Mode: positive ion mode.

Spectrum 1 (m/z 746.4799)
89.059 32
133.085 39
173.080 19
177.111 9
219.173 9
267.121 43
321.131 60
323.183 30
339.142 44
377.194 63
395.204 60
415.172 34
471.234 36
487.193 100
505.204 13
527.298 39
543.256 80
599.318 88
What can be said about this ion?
Ion formula probably C42H68NO10+. Estimated probability 0.61. Observed at 275 s. Energy setting: 27.
Peaks:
- 173.080 C8H13O4+
- 219.173 C15H23O+
- 267.121 C14H19O5+
- 321.131 C17H21O6+
- 323.183 C18H27O5+
- 339.142 C17H23O7+
- 377.194 C21H29O6+
- 395.204 C21H31O7+
- 415.172 C23H27O7+
- 471.234 C27H35O7+
- 505.204 C26H33O10+
- 527.298 C31H43O7+

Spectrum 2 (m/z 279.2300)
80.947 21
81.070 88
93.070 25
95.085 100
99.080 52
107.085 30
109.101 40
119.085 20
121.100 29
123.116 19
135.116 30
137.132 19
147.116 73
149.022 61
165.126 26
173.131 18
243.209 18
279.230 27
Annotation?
Probably FA 18:3, C18H30O2, as [M+H]+. Estimated probability 0.79. Observed at 277 s. Energy setting: 27.
Peaks:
- 81.070 C6H9+
- 93.070 C7H9+
- 95.085 C7H11+
- 99.080 C6H11O+
- 107.085 C8H11+
- 109.101 C8H13+
- 119.085 C9H11+
- 121.100 C9H13+
- 123.116 C9H15+
- 135.116 C10H15+
- 137.132 C10H17+
- 147.116 C11H15+
- 165.126 C11H17O+
- 243.209 C18H27+
- 279.230 precursor

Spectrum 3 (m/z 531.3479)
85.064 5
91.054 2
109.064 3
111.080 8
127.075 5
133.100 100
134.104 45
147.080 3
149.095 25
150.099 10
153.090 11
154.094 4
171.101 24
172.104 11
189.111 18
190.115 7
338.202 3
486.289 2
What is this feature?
Ion formula probably C31H48NO6+. The selected precursor is its M+1 isotope peak. Estimated probability 0.59. Observed at 277 s. Energy setting: 27.

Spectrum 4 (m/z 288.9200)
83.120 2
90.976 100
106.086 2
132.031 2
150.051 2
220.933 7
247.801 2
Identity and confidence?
Reads as inorganic or metal-containing ion. Estimated probability 0.65. Observed at 277 s. Energy setting: 27.

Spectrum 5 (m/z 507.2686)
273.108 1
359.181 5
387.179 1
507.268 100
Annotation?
[M+Na]+ of C29H40O6; best candidate, uncertain: CCCc1ccc(C2OC(C(O)CO)C3OC(c4ccc(CCC)cc4)OC(CCC)C3O2)cc1. Estimated probability 0.55. Observed at 278 s. Energy setting: 27.
Possible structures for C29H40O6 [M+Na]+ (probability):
- CCCc1ccc(C2OC(C(O)CO)C3OC(c4ccc(CCC)cc4)OC(CCC)C3O2)cc1: 55%
- not listed: 45%

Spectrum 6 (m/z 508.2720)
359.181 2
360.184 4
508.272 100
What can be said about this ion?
[M+Na]+ of C29H40O6; best candidate, uncertain: CCCc1ccc(C2OC(C(O)CO)C3OC(c4ccc(CCC)cc4)OC(CCC)C3O2)cc1. The selected precursor is its M+1 isotope peak. Estimated probability 0.51. Observed at 278 s. Energy setting: 27.

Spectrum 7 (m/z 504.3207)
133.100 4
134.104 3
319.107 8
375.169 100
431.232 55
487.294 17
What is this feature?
C29H47NO4P+; most likely C29H43O4P as [M+NH4]+. No structure assigned. Estimated probability 0.73. Observed at 279 s. Energy setting: 27.
Peaks:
- 319.107 C17H20O4P+
- 375.169 C21H28O4P+
- 431.232 C25H36O4P+
- 487.294 C29H44O4P+
Possible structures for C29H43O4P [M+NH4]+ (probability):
- CC(C)(C)c1cc2c(c(C(C)(C)C)c1)OP(=O)(O)Oc1c(cc(C(C)(C)C)cc1C(C)(C)C)C2: 37%
- not listed: 63%

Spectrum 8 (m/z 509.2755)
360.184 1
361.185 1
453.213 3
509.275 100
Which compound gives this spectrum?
[M+Na]+ of C29H43O4P; best candidate, uncertain: CC(C)(C)c1cc2c(c(C(C)(C)C)c1)OP(=O)(O)Oc1c(cc(C(C)(C)C)cc1C(C)(C)C)C2. This ion alone may not settle the call. Estimated probability 0.56. Observed at 279 s. Energy setting: 27.
Peaks:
- 361.185 C19H31NaO3P+
- 453.213 C25H35NaO4P+
- 509.275 precursor

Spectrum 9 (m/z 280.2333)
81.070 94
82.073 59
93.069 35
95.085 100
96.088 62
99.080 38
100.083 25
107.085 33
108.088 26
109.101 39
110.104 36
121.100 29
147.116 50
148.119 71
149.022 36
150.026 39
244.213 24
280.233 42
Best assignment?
The ion is C18H31O2+. The selected precursor is its M+1 isotope peak. Observed at 279 s. Energy setting: 27.

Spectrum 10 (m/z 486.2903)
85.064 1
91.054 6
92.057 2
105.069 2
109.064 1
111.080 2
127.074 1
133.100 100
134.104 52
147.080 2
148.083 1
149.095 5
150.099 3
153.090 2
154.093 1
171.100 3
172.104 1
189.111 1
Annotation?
[M+H]+ of C29H40O6; best candidate, uncertain: CCCc1ccc(C2OC(C(O)CO)C3OC(c4ccc(CCC)cc4)OC(CCC)C3O2)cc1. The selected precursor is its M+1 isotope peak. Estimated probability 0.67. Observed at 280 s. Energy setting: 27.

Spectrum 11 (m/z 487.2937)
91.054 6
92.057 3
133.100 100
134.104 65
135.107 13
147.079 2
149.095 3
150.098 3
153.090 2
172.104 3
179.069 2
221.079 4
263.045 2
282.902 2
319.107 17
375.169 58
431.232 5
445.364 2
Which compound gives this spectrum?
Ion formula probably C29H41O6+. The selected precursor is its M+2 isotope peak. Observed at 281 s. Energy setting: 27.

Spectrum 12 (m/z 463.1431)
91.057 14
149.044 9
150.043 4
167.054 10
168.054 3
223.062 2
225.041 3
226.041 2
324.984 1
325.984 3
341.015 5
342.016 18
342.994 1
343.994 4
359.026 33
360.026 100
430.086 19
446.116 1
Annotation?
Reads as siloxane background ion. This scan alone may not settle the call. Estimated probability 0.93. Observed at 281 s. Energy setting: 27.

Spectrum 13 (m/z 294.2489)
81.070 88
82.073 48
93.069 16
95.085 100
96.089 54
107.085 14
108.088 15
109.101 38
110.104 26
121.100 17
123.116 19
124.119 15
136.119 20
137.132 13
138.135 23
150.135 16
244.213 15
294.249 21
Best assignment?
Ion formula probably C19H33O2+. The selected precursor is its M+1 isotope peak. Estimated probability 0.72. Observed at 281 s. Energy setting: 27.

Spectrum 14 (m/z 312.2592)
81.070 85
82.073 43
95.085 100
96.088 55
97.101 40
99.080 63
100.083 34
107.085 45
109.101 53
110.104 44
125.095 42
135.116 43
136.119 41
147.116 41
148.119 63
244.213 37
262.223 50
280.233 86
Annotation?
The ion is C19H35O3+. The selected precursor is its M+1 isotope peak. Observed at 282 s. Energy setting: 27.

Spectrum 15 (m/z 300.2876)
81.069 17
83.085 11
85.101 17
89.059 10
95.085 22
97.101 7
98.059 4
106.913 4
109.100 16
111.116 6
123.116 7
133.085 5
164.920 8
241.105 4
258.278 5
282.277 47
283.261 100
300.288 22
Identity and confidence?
[M+H]+ of C18H37NO2; probably Palmitoylethanolamide, CCCCCCCCCCCCCCCC(=O)NCCO or a near isomer. Likely class: Organonitrogen compounds. Estimated probability 0.75. Observed at 283 s. Energy setting: 27.
Peaks:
- 81.069 C6H9+
- 83.085 C6H11+
- 85.101 C6H13+
- 95.085 C7H11+
- 97.101 C7H13+
- 98.059 C5H8NO+
- 109.100 C8H13+
- 111.116 C8H15+
- 123.116 C9H15+
- 258.278 C16H36NO+
- 282.277 C18H36NO+
- 283.261 C18H35O2+
- 300.288 precursor
Possible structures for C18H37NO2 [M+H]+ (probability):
- Palmitoylethanolamide, CCCCCCCCCCCCCCCC(=O)NCCO: 75%
- 2-aminoethyl hexadecanoate, CCCCCCCCCCCCCCCC(=O)OCCN: 4%
- not listed: 21%

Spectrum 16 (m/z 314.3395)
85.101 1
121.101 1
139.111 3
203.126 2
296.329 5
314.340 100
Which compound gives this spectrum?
Ion formula probably C20H44NO+. Estimated probability 0.66. Observed at 283 s. Energy setting: 27.
Peaks:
- 85.101 C6H13+
- 296.329 C20H42N+
- 314.340 precursor

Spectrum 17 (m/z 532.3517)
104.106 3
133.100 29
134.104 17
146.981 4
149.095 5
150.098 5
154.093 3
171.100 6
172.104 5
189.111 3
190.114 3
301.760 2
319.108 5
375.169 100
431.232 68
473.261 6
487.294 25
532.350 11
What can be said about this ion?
Ion formula probably C31H48NO6+. The selected precursor is its M+2 isotope peak. Estimated probability 0.50. Observed at 284 s. Energy setting: 27.

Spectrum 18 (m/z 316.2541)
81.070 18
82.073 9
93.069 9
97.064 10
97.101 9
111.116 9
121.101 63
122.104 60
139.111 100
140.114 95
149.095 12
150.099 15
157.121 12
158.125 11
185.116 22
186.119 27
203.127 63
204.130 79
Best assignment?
[M+H]+ of C18H34O4; best candidate, uncertain: Dibutyl sebacate, CCCCOC(=O)CCCCCCCCC(=O)OCCCC. The selected precursor is its M+1 isotope peak. Estimated probability 0.69. Observed at 284 s. Energy setting: 27.

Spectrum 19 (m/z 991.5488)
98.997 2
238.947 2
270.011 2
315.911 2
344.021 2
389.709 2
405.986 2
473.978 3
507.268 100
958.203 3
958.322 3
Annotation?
[2M+Na]+ of C29H40O6; best candidate, uncertain: CCCc1ccc(C2OC(C(O)CO)C3OC(c4ccc(CCC)cc4)OC(CCC)C3O2)cc1. This ion alone may not settle the call. Estimated probability 0.50. Observed at 285 s. Energy setting: 27.

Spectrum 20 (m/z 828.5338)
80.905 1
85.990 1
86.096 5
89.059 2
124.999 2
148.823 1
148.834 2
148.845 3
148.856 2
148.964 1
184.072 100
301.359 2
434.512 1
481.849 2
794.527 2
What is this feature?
Tentatively CCCCCC=CCC1C(=CC2OC2CCCC(=O)OC(COC(=O)CCCCCCCCCCCCCCC)COP(=O)([O-])OCC[N+](C)(C)C)C(=O)CC1O or a related isomer (C44H78NO11P, [M+H]+). Likely class: Glycerophospholipids. Estimated probability 0.51. Observed at 285 s. Energy setting: 27.
Peaks:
- 86.096 C5H12N+
- 184.072 C5H15NO4P+
Possible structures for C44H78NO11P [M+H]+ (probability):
- CCCCCC=CCC1C(=CC2OC2CCCC(=O)OC(COC(=O)CCCCCCCCCCCCCCC)COP(=O)([O-])OCC[N+](C)(C)C)C(=O)CC1O: 42%
- CCCCCCC=CCCCCCCCC(=O)OCC(COP(=O)([O-])OCC[N+](C)(C)C)OC(=O)CCCC=CCC1C(O)CC(=O)C1C=CC(O)CCCCC: 4%
- CCCCCCC=CCCCCCCCC(=O)OC(COC(=O)CCCC=CCC1C(O)CC(=O)C1C=CC(O)CCCCC)COP(=O)([O-])OCC[N+](C)(C)C: 4%
- not listed: 50%

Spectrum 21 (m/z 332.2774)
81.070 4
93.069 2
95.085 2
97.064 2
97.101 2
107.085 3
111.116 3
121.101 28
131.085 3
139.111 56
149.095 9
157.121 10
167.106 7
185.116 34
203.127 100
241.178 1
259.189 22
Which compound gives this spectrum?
[M+NH4]+ of C18H34O4, probably Dibutyl sebacate, CCCCOC(=O)CCCCCCCCC(=O)OCCCC. Estimated probability 0.76. Observed at 286 s. Energy setting: 27.
Peaks:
- 81.070 C6H9+
- 121.101 C9H13+
- 139.111 C9H15O+
- 149.095 C10H13O+
- 157.121 C9H17O2+ from *CCCCC(=O)OCCCC
- 167.106 C10H15O2+
- 203.127 C10H19O4+
- 259.189 C14H27O4+ from *OC(=O)CCCCCCCCC(=O)OCCCC
Possible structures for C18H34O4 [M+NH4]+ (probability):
- Dibutyl sebacate, CCCCOC(=O)CCCCCCCCC(=O)OCCCC: 76%
- 1-O-butyl 10-O-(2-methylpropyl) decanedioate, CCCCOC(=O)CCCCCCCCC(=O)OCC(C)C: 3%
- not listed: 21%

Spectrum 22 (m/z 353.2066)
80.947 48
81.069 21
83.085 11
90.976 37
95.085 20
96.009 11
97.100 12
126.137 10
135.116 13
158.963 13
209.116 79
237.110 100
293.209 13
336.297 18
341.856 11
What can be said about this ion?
Ion formula probably C18H34KO4+. This ion alone may not settle the call. Some main peaks are unassigned, so the spectrum may be mixed. Observed at 286 s. Energy setting: 27.

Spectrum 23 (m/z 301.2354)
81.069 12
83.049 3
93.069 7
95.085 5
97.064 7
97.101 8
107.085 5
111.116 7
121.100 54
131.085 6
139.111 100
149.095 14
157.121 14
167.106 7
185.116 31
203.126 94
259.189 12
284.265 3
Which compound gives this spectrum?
C17H33O4+; most likely C17H32O4 as [M+H]+. No structure assigned. Estimated probability 0.82. Observed at 286 s. Energy setting: 27.
Peaks:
- 81.069 C6H9+
- 93.069 C7H9+
- 95.085 C7H11+
- 97.064 C6H9O+
- 97.101 C7H13+
- 107.085 C8H11+
- 111.116 C8H15+
- 121.100 C9H13+
- 131.085 C10H11+
- 139.111 C9H15O+
- 149.095 C10H13O+
- 157.121 C9H17O2+
- 185.116 C10H17O3+
- 203.126 C10H19O4+
- 259.189 C14H27O4+
Possible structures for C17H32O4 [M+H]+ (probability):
- 10-O-butyl 1-O-propyl decanedioate, CCCCOC(=O)CCCCCCCCC(=O)OCCC: 23%
- 10-O-(2-methylpropyl) 1-O-propyl decanedioate, CCCOC(=O)CCCCCCCCC(=O)OCC(C)C: 3%
- not listed: 74%

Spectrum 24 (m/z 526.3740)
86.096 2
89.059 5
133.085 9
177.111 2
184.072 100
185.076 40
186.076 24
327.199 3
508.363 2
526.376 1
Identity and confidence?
Ion formula probably C26H55NO7P+. The selected precursor is its M+2 isotope peak. Estimated probability 0.57. Observed at 288 s. Energy setting: 27.

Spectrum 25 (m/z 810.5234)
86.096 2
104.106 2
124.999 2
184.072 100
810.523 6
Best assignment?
C44H77NO10P+; most likely C44H76NO10P as [M+H]+. No structure assigned. Estimated probability 0.89. Observed at 288 s. Energy setting: 27.
Peaks:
- 184.072 C5H15NO4P+
- 810.523 precursor
Possible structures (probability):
- CCCCCCCCCCCCCCCC(=O)OCC(COP(=O)([O-])OCC[N+](C)(C)C)OC(=O)CCCC=CCC1C=CC(=O)C1=CC1OC1CCCCC as [M+H]+: 4%
- CCCCCC=CC=CC(=O)CCCCCCCC(=O)OC(COC(=O)CCCCCCCCc1oc(CCC)c(C)c1C)COP(=O)(O)OCC[N+](C)(C)C as [M+H]+: 3%
- CCC=CCC(O)C=CC=CCCCCCCCC(=O)OC(COC(=O)CCCCCCCCc1oc(CCC)c(C)c1C)COP(=O)(O)OCC[N+](C)(C)C as [M+H]+: 3%
- CCC=CCC(O)C=CC=CCCCCCCCC(=O)OCC(COP(=O)(O)OCC[N+](C)(C)C)OC(=O)CCCCCCCCc1oc(CCC)c(C)c1C as [M+H]+: 3%
- not listed: 87%

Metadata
Organism or sample type: Helicoverpa armigera
Instrument: Thermo Fusion Tribrid Orbitrap
Run details: method: positive mode; time: mid response (12-24 h); treatment: artificial diet with rCanPI-7 protease inhibitor; material: whole larvae; medium: artificial diet; chromatography: Reversed phase; ACQUITY UPLC HSS T3 (100 x 2.1mm,1.8um)
Title: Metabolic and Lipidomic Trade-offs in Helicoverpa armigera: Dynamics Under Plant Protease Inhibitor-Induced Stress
